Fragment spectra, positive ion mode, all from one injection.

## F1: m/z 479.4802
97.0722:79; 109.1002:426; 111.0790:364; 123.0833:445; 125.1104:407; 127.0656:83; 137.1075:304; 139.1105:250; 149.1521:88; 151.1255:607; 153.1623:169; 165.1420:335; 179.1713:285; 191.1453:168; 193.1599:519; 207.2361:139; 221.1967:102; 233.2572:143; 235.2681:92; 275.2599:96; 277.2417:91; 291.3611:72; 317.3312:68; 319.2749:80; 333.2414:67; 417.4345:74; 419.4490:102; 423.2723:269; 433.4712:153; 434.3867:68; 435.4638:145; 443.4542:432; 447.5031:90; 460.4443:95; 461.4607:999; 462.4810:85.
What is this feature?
By mass alone: 137.1075 C8H13N2+, 109.1002 C8H13+. tR 2926 s.

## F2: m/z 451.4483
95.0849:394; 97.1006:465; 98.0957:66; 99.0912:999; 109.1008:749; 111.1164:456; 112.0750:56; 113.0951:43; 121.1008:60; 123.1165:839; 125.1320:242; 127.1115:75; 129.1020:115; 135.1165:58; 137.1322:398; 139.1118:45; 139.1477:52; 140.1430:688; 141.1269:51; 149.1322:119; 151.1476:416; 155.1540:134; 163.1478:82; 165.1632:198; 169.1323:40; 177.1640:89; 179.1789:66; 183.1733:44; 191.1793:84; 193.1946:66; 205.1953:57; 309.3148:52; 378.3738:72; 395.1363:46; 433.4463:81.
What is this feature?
By mass alone: 165.1632 C12H21+, 163.1478 C12H19+, 155.1540 C9H19N2+, 151.1476 C11H19+, 149.1322 C11H17+, 140.1430 C9H18N+, 139.1477 C10H19+, 137.1322 C10H17+, 135.1165 C10H15+, 129.1020 C6H13N2O+, 127.1115 C8H15O+, 125.1320 C9H17+, 123.1165 C9H15+, 121.1008 C9H13+, 111.1164 C8H15+, 109.1008 C8H13+, 99.0912 C5H11N2+, 98.0957 C6H12N+, 97.1006 C7H13+, 95.0849 C7H11+. tR 2833 s.

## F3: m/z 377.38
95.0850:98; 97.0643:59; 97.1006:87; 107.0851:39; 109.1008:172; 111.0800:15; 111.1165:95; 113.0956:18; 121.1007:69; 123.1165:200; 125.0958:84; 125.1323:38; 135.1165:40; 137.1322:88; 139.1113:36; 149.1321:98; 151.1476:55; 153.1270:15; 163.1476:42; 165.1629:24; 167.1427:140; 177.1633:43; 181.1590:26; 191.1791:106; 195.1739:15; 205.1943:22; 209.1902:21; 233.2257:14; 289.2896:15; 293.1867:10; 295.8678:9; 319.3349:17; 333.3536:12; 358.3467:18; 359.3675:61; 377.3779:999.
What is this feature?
By mass alone: 167.1427 C11H19O+, 165.1629 C12H21+, 163.1476 C12H19+, 153.1270 C10H17O+, 151.1476 C11H19+, 149.1321 C11H17+, 139.1113 C9H15O+, 137.1322 C10H17+, 135.1165 C10H15+, 125.1323 C9H17+, 125.0958 C8H13O+, 123.1165 C9H15+, 121.1007 C9H13+, 111.1165 C8H15+, 109.1008 C8H13+, 107.0851 C8H11+, 97.1006 C7H13+, 95.0850 C7H11+. tR 2766 s.

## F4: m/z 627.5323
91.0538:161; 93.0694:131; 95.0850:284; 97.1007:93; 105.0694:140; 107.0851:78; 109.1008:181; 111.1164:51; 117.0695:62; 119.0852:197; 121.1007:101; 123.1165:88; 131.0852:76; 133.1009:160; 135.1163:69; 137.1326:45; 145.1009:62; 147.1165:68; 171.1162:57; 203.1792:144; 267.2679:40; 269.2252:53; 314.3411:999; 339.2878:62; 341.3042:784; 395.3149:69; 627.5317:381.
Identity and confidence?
By mass alone: 171.1162 C13H15+, 147.1165 C11H15+, 145.1009 C11H13+, 135.1163 C10H15+, 133.1009 C10H13+, 131.0852 C10H11+, 123.1165 C9H15+, 121.1007 C9H13+, 119.0852 C9H11+, 117.0695 C9H9+, 111.1164 C8H15+, 109.1008 C8H13+, 107.0851 C8H11+, 105.0694 C8H9+, 97.1007 C7H13+, 95.0850 C7H11+, 93.0694 C7H9+, 91.0538 C7H7+. Commonly read as 91.0538 (benzyl or tropylium), though other structures fit. tR 2709 s.

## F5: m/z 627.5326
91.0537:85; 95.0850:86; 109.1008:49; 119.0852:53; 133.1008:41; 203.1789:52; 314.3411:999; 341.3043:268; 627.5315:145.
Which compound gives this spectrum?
By mass alone: 119.0852 C9H11+, 95.0850 C7H11+, 91.0537 C7H7+. tR 2646 s.

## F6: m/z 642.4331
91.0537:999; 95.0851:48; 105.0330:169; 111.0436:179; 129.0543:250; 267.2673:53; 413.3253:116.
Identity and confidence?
By mass alone: 129.0543 C6H9O3+, 91.0537 C7H7+. Commonly read as 91.0537 (benzyl or tropylium), though other structures fit. tR 2647 s.

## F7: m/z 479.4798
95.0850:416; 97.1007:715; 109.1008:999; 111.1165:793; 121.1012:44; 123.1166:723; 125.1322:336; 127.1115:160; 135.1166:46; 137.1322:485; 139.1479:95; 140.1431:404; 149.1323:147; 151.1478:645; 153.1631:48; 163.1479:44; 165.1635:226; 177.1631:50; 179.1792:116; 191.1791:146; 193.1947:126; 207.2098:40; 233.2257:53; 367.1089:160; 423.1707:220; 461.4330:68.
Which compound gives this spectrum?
By mass alone: 165.1635 C12H21+, 151.1478 C11H19+, 149.1323 C11H17+, 140.1431 C9H18N+, 139.1479 C10H19+, 137.1322 C10H17+, 127.1115 C8H15O+, 125.1322 C9H17+, 123.1166 C9H15+, 111.1165 C8H15+, 109.1008 C8H13+, 97.1007 C7H13+, 95.0850 C7H11+. tR 2866 s.

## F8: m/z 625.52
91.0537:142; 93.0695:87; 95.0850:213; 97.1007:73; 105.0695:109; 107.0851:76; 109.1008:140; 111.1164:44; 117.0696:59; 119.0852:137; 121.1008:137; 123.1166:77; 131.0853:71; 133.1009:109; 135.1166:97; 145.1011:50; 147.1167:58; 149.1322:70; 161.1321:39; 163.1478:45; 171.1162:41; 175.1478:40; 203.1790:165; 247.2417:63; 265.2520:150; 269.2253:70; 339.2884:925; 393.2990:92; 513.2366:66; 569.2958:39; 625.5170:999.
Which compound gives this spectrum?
By mass alone: 149.1322 C11H17+, 147.1167 C11H15+, 145.1011 C11H13+, 135.1166 C10H15+, 133.1009 C10H13+, 131.0853 C10H11+, 123.1166 C9H15+, 121.1008 C9H13+, 119.0852 C9H11+, 117.0696 C9H9+, 109.1008 C8H13+, 107.0851 C8H11+, 105.0695 C8H9+, 97.1007 C7H13+, 95.0850 C7H11+, 93.0695 C7H9+, 91.0537 C7H7+. Commonly read as 91.0537 (benzyl or tropylium), though other structures fit. tR 2816 s.

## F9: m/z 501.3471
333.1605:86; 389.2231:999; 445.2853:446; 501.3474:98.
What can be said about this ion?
Not annotated. tR 2713 s.

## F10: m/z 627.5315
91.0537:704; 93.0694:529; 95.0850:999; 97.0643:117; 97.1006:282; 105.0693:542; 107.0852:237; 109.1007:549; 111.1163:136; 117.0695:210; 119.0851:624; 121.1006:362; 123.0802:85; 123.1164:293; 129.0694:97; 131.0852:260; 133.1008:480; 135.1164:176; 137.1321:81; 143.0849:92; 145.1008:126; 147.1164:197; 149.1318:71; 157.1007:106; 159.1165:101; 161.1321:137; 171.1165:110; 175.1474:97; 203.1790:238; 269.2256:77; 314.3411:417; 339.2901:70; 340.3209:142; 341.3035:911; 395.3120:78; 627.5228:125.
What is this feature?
By mass alone: 171.1165 C13H15+, 161.1321 C12H17+, 159.1165 C12H15+, 157.1007 C12H13+, 149.1318 C11H17+, 147.1164 C11H15+, 145.1008 C11H13+, 143.0849 C11H11+, 137.1321 C10H17+, 135.1164 C10H15+, 133.1008 C10H13+, 131.0852 C10H11+, 129.0694 C10H9+, 123.1164 C9H15+, 123.0802 C8H11O+, 121.1006 C9H13+, 119.0851 C9H11+, 117.0695 C9H9+, 111.1163 C8H15+, 109.1007 C8H13+, 107.0852 C8H11+, 105.0693 C8H9+, 97.1006 C7H13+, 95.0850 C7H11+, 93.0694 C7H9+, 91.0537 C7H7+. Commonly read as 91.0537 (benzyl or tropylium), though other structures fit. tR 2904 s.

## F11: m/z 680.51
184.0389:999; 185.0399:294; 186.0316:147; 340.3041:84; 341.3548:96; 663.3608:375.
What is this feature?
Best ion formula, uncertain: C36H73NO8P+. The selected precursor is its M+2 isotope peak. tR 2746 s.

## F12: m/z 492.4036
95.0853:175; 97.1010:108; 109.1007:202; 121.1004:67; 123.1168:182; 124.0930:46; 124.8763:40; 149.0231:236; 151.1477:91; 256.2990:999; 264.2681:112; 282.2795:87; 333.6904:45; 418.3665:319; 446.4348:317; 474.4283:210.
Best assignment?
By mass alone: 151.1477 C11H19+, 123.1168 C9H15+, 121.1004 C9H13+, 109.1007 C8H13+, 97.1010 C7H13+, 95.0853 C7H11+. tR 2855 s.

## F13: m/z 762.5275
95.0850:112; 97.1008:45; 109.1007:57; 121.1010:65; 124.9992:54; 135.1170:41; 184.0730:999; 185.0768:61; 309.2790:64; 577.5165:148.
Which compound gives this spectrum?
By mass alone: 121.1010 C9H13+, 109.1007 C8H13+, 95.0850 C7H11+. tR 2690 s.

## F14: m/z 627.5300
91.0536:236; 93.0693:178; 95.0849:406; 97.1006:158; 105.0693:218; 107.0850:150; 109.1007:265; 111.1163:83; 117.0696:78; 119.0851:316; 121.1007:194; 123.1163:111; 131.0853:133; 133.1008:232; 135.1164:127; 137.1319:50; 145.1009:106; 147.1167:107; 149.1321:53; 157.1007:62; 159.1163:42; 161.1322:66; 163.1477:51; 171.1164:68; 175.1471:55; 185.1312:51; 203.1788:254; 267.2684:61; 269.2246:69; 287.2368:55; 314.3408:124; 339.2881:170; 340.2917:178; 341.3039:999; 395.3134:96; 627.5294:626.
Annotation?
By mass alone: 171.1164 C13H15+, 163.1477 C12H19+, 161.1322 C12H17+, 157.1007 C12H13+, 149.1321 C11H17+, 147.1167 C11H15+, 145.1009 C11H13+, 137.1319 C10H17+, 135.1164 C10H15+, 133.1008 C10H13+, 131.0853 C10H11+, 123.1163 C9H15+, 121.1007 C9H13+, 119.0851 C9H11+, 117.0696 C9H9+, 111.1163 C8H15+, 109.1007 C8H13+, 107.0850 C8H11+, 105.0693 C8H9+, 97.1006 C7H13+, 95.0849 C7H11+, 93.0693 C7H9+, 91.0536 C7H7+. Commonly read as 91.0536 (benzyl or tropylium), though other structures fit. tR 2839 s.

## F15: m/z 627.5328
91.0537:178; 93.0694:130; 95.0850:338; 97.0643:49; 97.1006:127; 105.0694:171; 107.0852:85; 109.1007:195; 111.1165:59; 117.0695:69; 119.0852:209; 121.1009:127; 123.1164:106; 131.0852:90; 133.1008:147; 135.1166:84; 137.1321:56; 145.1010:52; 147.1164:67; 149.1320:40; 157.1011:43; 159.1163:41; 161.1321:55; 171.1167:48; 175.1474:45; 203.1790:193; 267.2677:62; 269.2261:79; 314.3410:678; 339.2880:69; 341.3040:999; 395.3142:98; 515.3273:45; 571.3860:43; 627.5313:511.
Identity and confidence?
By mass alone: 161.1321 C12H17+, 147.1164 C11H15+, 145.1010 C11H13+, 137.1321 C10H17+, 135.1166 C10H15+, 133.1008 C10H13+, 131.0852 C10H11+, 123.1164 C9H15+, 121.1009 C9H13+, 119.0852 C9H11+, 117.0695 C9H9+, 111.1165 C8H15+, 109.1007 C8H13+, 107.0852 C8H11+, 105.0694 C8H9+, 97.1006 C7H13+, 95.0850 C7H11+, 93.0694 C7H9+, 91.0537 C7H7+. Commonly read as 91.0537 (benzyl or tropylium), though other structures fit. tR 2773 s.

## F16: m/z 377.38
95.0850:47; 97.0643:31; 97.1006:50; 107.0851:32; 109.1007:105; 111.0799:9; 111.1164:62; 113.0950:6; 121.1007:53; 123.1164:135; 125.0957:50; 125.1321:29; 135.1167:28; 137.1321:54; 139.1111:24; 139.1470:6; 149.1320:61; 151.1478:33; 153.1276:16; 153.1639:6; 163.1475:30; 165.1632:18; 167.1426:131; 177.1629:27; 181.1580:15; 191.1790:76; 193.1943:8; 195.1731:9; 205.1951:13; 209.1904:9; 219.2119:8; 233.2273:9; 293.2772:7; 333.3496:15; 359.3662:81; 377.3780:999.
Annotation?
By mass alone: 167.1426 C11H19O+, 165.1632 C12H21+, 163.1475 C12H19+, 153.1276 C10H17O+, 151.1478 C11H19+, 149.1320 C11H17+, 137.1321 C10H17+, 135.1167 C10H15+, 125.1321 C9H17+, 125.0957 C8H13O+, 123.1164 C9H15+, 121.1007 C9H13+, 111.1164 C8H15+, 109.1007 C8H13+, 107.0851 C8H11+, 97.1006 C7H13+, 95.0850 C7H11+. tR 2830 s.

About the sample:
Sample origin: Homo sapiens
Acquired on: LTQ Orbitrap Velos
Preparation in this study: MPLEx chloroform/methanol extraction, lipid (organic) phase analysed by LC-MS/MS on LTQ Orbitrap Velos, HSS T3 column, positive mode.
Sample: extract: MPLEx chloroform phase (lipids); method: lipidomics, positive mode, HSS T3 column, LTQ Orbitrap Velos; material: primary human microvascular endothelial cells; treatment: mock infection; time: 24 h
Data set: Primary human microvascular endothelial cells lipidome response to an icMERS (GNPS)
